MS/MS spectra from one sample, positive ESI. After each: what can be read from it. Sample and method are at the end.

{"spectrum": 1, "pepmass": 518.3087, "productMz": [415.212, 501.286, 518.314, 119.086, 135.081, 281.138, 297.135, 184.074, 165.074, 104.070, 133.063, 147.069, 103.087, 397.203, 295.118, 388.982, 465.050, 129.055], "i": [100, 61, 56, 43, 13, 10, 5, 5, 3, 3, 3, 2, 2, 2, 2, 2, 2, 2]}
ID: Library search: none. No formula scored well. Neutral losses: NH3 to 501.286. By mass alone: 119.086 C9H11+. Retention time: 0.9 min.

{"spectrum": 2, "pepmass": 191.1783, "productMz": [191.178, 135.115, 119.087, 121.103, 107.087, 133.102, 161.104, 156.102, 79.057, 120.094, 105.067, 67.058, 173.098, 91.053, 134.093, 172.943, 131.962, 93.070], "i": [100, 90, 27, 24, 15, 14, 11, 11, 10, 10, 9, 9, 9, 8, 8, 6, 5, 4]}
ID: Ion formula C14H23+; adduct and structure open. A better scan would help confirm this. Retention time: 0.9 min.

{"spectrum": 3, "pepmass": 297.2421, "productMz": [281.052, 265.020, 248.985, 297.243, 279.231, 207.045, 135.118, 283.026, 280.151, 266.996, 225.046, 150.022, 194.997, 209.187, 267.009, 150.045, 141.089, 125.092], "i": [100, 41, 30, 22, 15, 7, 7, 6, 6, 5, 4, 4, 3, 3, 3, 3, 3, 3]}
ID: Best ion formula, uncertain: C18H33O3+. Much of the strong signal is not assigned to this ion. Retention time: 0.9 min.

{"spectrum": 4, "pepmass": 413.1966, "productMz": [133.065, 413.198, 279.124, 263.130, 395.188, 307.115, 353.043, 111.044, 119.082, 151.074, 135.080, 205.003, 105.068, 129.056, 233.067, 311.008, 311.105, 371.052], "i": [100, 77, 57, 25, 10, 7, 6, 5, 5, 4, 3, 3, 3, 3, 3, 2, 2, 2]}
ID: Likely formula C24H28O6 ([M+H]+, ion C24H29O6+). Retention time: 0.9 min.
Assigned peaks: 111.044 C6H7O2+ | 133.065 C9H9O+ | 279.124 C15H19O5+ | 395.188 C24H27O5+ (loss of H2O) | 413.198 C24H29O6+ precursor

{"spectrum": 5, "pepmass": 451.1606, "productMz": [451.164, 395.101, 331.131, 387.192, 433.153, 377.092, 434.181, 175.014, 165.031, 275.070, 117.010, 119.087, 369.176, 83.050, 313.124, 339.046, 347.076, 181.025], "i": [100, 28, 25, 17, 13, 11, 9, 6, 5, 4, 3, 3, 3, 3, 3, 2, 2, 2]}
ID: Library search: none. Tentative formulas, best first: C21H28N2O7P+ 0.44. Neutral losses: H2O to 433.153, C4H8 to 395.101. By mass alone: 119.087 C9H11+, 83.050 C5H7O+. Retention time: 0.9 min.

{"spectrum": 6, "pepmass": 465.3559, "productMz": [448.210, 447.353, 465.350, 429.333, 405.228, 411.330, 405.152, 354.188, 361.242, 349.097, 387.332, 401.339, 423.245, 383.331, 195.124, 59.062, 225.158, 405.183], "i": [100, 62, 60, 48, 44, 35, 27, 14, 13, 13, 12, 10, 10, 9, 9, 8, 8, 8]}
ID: Best ion formula, uncertain: C28H49O5+. Retention time: 0.9 min.

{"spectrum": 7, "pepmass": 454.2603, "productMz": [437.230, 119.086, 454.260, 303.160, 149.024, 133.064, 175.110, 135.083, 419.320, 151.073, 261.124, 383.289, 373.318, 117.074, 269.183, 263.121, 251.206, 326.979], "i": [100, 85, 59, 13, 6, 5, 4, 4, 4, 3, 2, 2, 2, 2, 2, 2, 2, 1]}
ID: Best ion formula, uncertain: C27H36NO5+. Retention time: 0.9 min.
Assigned peaks: 119.086 C9H11+ | 133.064 C9H9O+ | 149.024 C8H5O3+ | 303.160 C18H23O4+ | 437.230 C27H33O5+ (loss of NH3) | 454.260 C27H36NO5+ precursor

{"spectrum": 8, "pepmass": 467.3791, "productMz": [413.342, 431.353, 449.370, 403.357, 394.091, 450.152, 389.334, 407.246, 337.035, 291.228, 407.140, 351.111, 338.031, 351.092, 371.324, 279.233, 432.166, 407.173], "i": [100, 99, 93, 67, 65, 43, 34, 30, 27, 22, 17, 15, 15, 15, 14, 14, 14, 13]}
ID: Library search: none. No formula scored well. Neutral losses: H2O to 449.370, C6H6 to 389.334. Retention time: 0.9 min.

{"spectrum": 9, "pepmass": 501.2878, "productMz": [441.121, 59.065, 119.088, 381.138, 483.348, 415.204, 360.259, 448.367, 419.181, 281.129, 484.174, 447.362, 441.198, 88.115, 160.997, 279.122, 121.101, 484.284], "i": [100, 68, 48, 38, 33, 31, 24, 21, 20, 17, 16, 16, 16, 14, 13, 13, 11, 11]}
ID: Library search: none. No formula scored well. By mass alone: 121.101 C9H13+. Retention time: 0.9 min.

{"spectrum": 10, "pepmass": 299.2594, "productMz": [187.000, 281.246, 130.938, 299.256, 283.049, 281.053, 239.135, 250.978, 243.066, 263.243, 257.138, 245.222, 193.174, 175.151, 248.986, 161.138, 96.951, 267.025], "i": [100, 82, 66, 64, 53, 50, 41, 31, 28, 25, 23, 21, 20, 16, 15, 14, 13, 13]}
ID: Best ion formula, uncertain: C18H35O3+. A better scan would help confirm this. Much of the strong signal is not assigned to this ion. Retention time: 1.0 min.

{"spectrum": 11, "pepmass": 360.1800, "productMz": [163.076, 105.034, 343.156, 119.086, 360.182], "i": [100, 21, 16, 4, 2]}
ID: [M+NH4]+ of C20H22O5; a weak lead is Di(propylene glycol) dibenzoate, CC(COCC(C)OC(=O)c1ccccc1)OC(=O)c1ccccc1 or something close to it. Retention time: 1.0 min.
Assigned peaks: 105.034 C7H5O+ | 119.086 C9H11+ | 163.076 C10H11O2+ | 343.156 C20H23O5+ (loss of NH3) | 360.182 C20H26NO5+ precursor
Candidates for C20H22O5 [M+NH4]+, with the chance of each: Di(propylene glycol) dibenzoate, CC(COCC(C)OC(=O)c1ccccc1)OC(=O)c1ccccc1, p=29% | 2-(2-benzoyloxypropoxy)propyl benzoate, CC(COC(=O)c1ccccc1)OCC(C)OC(=O)c1ccccc1, p=10% | 2-(1-benzoyloxypropan-2-yloxy)propyl benzoate, CC(COC(=O)c1ccccc1)OC(C)COC(=O)c1ccccc1, p=8% | 3-(3-benzoyloxypropoxy)propyl benzoate, O=C(OCCCOCCCOC(=O)c1ccccc1)c1ccccc1, p=7% | other, p=46%

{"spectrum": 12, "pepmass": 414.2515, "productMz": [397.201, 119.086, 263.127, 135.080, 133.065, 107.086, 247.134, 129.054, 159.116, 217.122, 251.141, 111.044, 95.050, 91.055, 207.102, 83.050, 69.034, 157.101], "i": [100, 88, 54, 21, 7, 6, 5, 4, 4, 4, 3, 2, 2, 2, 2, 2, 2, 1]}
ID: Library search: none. No formula scored well. By mass alone: 119.086 C9H11+, 107.086 C8H11+. Retention time: 1.0 min.

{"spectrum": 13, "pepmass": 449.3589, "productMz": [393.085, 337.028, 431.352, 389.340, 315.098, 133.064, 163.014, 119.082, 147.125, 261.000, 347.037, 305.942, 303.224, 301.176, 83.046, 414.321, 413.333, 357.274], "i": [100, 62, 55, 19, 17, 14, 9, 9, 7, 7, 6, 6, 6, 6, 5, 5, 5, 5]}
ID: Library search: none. No formula scored well. Neutral losses: H2O to 431.352, C2H4O2 to 389.340. By mass alone: 147.125 C5H15N4O+. Retention time: 1.0 min.

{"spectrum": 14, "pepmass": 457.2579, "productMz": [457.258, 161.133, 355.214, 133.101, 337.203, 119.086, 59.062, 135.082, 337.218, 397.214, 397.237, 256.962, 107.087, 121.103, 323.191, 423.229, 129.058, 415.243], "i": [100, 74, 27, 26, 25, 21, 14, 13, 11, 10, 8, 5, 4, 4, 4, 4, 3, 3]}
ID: Best ion formula, uncertain: C27H37O6+. This ion alone may not settle the call. Retention time: 1.0 min.
Assigned peaks: 119.086 C9H11+ | 133.101 C10H13+ | 161.133 C12H17+ | 337.203 C19H29O5+ | 337.218 C23H29O2+ | 355.214 C19H31O6+ | 397.237 C25H33O4+ (loss of C2H4O2) | 457.258 C27H37O6+ precursor

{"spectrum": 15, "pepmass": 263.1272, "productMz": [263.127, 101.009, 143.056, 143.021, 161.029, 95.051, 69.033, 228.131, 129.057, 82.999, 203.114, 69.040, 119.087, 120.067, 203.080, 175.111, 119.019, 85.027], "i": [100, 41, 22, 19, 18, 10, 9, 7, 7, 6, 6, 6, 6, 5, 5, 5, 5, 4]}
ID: Best ion formula, uncertain: C15H19O4+. A better scan would help confirm this. Much of the strong signal is not assigned to this ion. Retention time: 1.0 min.

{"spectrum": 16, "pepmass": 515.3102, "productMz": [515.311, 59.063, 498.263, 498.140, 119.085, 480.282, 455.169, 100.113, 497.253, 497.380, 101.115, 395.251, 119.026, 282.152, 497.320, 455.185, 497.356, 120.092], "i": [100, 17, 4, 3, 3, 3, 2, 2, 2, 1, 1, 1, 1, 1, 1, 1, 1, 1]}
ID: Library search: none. No formula scored well. By mass alone: 119.085 C9H11+, 100.113 C6H14N+. Retention time: 1.1 min.

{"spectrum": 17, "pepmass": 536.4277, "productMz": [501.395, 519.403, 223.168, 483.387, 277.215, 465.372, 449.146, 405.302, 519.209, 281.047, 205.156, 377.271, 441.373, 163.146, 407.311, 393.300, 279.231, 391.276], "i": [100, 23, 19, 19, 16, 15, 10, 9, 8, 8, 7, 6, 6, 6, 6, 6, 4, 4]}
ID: Best ion formula, uncertain: C32H58NO5+. A better scan would help confirm this. Retention time: 1.1 min.
Assigned peaks: 223.168 C14H23O2+ | 277.215 C18H29O2+ | 279.231 C18H31O2+ | 377.271 C23H37O4+ | 393.300 C24H41O4+ | 405.302 C25H41O4+ | 441.373 C30H49O2+ (loss of C2H9NO3) | 465.372 C32H49O2+ (loss of H9NO3) | 483.387 C32H51O3+ (loss of 2 H2O + NH3) | 501.395 C32H53O4+ (loss of H2O + NH3) | 519.403 C32H55O5+ (loss of NH3)

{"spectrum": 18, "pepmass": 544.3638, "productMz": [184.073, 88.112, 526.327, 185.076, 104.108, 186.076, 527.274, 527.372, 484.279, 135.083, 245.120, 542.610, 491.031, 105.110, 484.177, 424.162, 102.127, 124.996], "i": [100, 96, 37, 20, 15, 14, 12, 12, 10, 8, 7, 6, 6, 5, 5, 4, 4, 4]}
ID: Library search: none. No formula scored well. By mass alone: 104.108 C5H14NO+, 88.112 C5H14N+. Retention time: 1.1 min.

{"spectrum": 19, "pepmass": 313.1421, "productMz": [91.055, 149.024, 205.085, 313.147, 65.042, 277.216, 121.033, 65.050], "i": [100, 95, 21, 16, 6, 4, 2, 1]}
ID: Ion formula C19H21O4+; adduct and structure open. A better scan would help confirm this. Retention time: 1.1 min.
Assigned peaks: 149.024 C8H5O3+ | 205.085 C12H13O3+ | 313.147 C19H21O4+ precursor

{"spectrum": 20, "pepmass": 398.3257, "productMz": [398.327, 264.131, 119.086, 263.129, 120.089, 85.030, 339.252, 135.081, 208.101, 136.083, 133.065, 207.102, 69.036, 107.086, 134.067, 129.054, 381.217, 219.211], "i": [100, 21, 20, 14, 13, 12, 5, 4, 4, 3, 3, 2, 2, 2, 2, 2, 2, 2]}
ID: Best ion formula, uncertain: C23H44NO4+. Retention time: 1.1 min.

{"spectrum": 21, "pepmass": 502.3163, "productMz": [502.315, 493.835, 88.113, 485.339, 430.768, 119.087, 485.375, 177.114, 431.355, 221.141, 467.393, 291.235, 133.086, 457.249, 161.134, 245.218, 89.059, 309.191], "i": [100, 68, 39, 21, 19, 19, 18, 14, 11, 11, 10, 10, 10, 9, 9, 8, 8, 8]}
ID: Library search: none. No formula scored well. By mass alone: 161.134 C12H17+, 89.059 C4H9O2+, 88.113 C5H14N+. Retention time: 1.1 min.

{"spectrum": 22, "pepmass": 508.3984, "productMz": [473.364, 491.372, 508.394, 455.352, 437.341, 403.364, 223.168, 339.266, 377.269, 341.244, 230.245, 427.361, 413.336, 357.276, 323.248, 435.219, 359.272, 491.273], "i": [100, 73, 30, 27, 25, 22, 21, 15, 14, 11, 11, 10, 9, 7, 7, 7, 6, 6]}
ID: Best ion formula, uncertain: C30H54NO5+. Retention time: 1.1 min.
Assigned peaks: 223.168 C14H23O2+ | 377.269 C23H37O4+ | 437.341 C30H45O2+ (loss of H9NO3) | 455.352 C30H47O3+ (loss of 2 H2O + NH3) | 473.364 C30H49O4+ (loss of H2O + NH3) | 491.372 C30H51O5+ (loss of NH3)

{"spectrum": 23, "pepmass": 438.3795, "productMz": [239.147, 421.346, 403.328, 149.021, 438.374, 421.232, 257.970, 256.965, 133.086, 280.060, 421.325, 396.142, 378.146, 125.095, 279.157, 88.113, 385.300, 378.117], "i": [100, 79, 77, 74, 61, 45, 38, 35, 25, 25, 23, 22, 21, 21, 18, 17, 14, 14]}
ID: Best ion formula, uncertain: C23H52NO6+. A better scan would help confirm this. Retention time: 1.1 min.

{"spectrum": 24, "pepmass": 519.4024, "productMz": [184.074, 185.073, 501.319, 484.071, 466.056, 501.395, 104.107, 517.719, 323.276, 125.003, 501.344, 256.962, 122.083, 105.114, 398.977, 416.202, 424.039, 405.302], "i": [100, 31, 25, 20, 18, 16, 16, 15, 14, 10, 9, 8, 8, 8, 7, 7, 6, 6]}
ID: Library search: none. No formula scored well. Neutral losses: H2O to 501.395. By mass alone: 105.114 C3H13N4+, 104.107 C5H14NO+. Retention time: 1.2 min.

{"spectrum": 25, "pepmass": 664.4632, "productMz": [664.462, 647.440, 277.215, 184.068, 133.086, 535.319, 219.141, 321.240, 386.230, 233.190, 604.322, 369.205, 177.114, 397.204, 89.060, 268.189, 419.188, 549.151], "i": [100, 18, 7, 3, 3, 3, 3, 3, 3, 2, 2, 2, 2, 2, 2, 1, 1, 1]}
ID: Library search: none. No formula scored well. Neutral losses: NH3 to 647.440. By mass alone: 89.060 C4H9O2+. Retention time: 1.2 min.

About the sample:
Run details: run type: pooled QC
Study: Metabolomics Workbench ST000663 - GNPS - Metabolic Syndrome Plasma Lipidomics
